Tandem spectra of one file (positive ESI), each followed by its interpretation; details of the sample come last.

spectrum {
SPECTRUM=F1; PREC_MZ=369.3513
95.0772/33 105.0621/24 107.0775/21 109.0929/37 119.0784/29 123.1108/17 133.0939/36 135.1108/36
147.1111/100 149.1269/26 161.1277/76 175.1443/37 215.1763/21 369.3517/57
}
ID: Ion formula C27H45+; adduct and structure open. Some main peaks are unassigned, so the spectrum may be mixed. Elutes at 10.8 min.

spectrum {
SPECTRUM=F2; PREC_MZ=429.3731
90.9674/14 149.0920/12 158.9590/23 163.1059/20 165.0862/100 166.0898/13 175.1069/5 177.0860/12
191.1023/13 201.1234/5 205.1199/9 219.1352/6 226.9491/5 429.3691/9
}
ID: Ion formula C29H49O2+; adduct and structure open. Some main peaks are unassigned, so the spectrum may be mixed. Elutes at 10.3 min.

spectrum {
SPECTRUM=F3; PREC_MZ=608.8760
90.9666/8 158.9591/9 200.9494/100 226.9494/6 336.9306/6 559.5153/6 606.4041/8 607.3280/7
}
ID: Reads as inorganic or metal-containing ion. Confidence 0.80. Elutes at 10.1 min.

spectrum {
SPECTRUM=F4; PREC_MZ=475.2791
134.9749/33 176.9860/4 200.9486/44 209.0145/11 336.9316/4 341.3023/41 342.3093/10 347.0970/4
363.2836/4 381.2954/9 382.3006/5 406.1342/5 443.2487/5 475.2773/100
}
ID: Ion formula C22H45NaO7P+; adduct and structure open. A better scan would help confirm this. Elutes at 12.4 min.

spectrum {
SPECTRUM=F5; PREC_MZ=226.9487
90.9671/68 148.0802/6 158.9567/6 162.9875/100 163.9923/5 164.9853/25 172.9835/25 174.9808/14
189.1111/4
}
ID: Reads as inorganic or metal-containing ion. Confidence 0.80. Elutes at 12.5 min.

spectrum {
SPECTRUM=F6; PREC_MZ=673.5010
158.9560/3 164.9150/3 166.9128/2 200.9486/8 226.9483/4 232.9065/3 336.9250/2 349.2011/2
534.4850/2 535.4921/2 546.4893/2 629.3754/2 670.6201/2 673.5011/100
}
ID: Reads as inorganic or metal-containing ion. Confidence 0.65. Elutes at 10.7 min.

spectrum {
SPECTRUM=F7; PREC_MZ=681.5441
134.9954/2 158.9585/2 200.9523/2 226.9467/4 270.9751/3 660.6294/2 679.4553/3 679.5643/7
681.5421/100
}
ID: Reads as inorganic or metal-containing ion. Confidence 0.65. Elutes at 11.3 min.

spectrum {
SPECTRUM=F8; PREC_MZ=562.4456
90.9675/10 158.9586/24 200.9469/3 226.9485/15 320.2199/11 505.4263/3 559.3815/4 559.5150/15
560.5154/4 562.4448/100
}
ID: Ion formula probably C32H61NNaO5+. Another ion of the same compound would help confirm this. Elutes at 10.3 min.

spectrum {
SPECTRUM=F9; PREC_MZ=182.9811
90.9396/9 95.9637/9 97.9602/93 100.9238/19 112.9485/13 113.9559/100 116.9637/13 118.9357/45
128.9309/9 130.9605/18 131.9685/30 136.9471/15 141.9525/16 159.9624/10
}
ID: Reads as inorganic or metal-containing ion. Confidence 0.80. Elutes at 14.0 min.

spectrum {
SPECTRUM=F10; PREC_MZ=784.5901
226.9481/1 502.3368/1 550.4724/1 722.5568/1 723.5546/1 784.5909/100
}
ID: Ion formula C42H83NNaO10+; adduct and structure open. Another ion of the same compound would help confirm this. Elutes at 9.9 min.

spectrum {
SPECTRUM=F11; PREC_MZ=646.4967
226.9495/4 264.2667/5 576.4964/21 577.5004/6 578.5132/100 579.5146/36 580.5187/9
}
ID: Reads as inorganic or metal-containing ion. Confidence 0.80. Elutes at 10.5 min.

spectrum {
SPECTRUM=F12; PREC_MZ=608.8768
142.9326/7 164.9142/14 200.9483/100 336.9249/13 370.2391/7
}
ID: Reads as inorganic or metal-containing ion. Confidence 0.65. Elutes at 10.8 min.

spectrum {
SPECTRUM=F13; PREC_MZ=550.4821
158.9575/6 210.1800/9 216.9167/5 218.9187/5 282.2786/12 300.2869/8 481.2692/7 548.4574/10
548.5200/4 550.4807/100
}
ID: Ion formula C32H65NNaO4+; adduct and structure open. Another ion of the same compound would help confirm this. Elutes at 9.9 min.

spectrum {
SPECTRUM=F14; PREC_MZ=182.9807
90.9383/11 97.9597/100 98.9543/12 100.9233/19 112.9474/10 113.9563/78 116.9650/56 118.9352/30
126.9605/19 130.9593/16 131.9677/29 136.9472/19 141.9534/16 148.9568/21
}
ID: Reads as inorganic or metal-containing ion. Confidence 0.80. Elutes at 12.9 min.

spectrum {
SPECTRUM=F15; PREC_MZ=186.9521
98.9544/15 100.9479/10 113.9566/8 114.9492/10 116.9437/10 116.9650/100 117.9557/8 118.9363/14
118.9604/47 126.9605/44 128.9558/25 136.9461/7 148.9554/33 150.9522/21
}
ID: Reads as inorganic or metal-containing ion. Confidence 0.80. Elutes at 13.0 min.

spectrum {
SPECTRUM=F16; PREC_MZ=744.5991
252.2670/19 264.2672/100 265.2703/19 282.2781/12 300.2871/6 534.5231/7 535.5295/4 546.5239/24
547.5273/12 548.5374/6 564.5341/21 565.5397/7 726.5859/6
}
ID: A weak lead: HexCer 36:1;O3, C42H81NO9, [M+H]+. Confidence 0.60. Elutes at 10.4 min.
Assigned peaks: 726.5859 C42H80NO8+ (loss of H2O) | 564.5341 C36H70NO3+ (loss of C6H12O6) | 548.5374 C36H70NO2+ (loss of C6H12O7) | 546.5239 C36H68NO2+ (loss of C6H14O7) | 534.5231 C35H68NO2+ | 282.2781 C18H36NO+ | 264.2672 C18H34N+

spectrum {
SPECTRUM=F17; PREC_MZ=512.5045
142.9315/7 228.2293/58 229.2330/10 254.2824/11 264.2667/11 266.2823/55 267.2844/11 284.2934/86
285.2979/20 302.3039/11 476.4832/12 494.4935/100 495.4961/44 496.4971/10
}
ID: Ion formula C32H66NO3+; adduct and structure open. A better scan would help confirm this. Elutes at 10.6 min.

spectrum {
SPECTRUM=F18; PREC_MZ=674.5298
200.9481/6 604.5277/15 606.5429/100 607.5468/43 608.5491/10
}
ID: Reads as inorganic or metal-containing ion. Confidence 0.80. Elutes at 11.3 min.

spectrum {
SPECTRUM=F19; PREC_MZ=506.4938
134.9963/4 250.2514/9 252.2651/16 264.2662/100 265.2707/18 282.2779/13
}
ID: Ion formula probably C33H64NO2+. A better scan would help confirm this. Elutes at 10.7 min.

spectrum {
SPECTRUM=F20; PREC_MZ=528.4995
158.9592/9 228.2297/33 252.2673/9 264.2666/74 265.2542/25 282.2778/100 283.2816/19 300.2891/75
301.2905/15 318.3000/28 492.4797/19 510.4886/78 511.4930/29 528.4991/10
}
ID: A weak lead: Cer 32:0;O3, C32H65NO4, [M+H]+. A better scan would help confirm this. Confidence 0.52. Elutes at 9.9 min.
Assigned peaks: 528.4991 C32H66NO4+ (precursor) | 510.4886 C32H64NO3+ (loss of H2O) | 492.4797 C32H62NO2+ (loss of 2 H2O) | 318.3000 C18H40NO3+ | 300.2891 C18H38NO2+ | 282.2778 C18H36NO+ | 252.2673 C17H34N+

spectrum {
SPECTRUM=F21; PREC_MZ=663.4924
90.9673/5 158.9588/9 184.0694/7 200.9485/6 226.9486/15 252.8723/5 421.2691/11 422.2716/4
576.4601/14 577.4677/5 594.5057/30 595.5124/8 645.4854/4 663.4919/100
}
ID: Ion formula C36H68N2NaO7+; adduct and structure open. A better scan would help confirm this. Elutes at 10.1 min.

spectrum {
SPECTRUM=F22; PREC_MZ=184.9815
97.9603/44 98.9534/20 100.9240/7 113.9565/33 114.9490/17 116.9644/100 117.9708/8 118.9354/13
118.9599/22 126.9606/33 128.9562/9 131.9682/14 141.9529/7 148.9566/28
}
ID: Reads as inorganic or metal-containing ion. Confidence 0.80. Elutes at 12.7 min.

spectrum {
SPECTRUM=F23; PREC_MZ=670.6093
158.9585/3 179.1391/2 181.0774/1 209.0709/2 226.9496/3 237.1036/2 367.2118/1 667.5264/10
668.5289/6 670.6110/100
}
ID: Ion formula C42H81NNaO3+; adduct and structure open. Another ion of the same compound would help confirm this. Elutes at 12.1 min.

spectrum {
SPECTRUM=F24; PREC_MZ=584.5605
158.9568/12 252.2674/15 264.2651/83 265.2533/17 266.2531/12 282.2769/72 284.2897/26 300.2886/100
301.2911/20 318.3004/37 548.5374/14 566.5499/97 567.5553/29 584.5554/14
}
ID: C36H74NO4+; most likely C36H73NO4 as [M+H]+. No structure assigned. A better scan would help confirm this. Confidence 0.88. Elutes at 11.3 min.
Assigned peaks: 584.5554 C36H74NO4+ (precursor) | 566.5499 C36H72NO3+ (loss of H2O) | 548.5374 C36H70NO2+ (loss of 2 H2O) | 318.3004 C18H40NO3+ | 300.2886 C18H38NO2+ | 265.2533 C18H33O+ | 252.2674 C17H34N+

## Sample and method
Species: Kyphosus hawaiiensis
Instrument: maXis
Preparation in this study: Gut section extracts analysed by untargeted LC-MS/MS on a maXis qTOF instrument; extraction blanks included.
Run details: treatment: wild diet; material: gut (foregut or midgut); setting: wild-caught
Title: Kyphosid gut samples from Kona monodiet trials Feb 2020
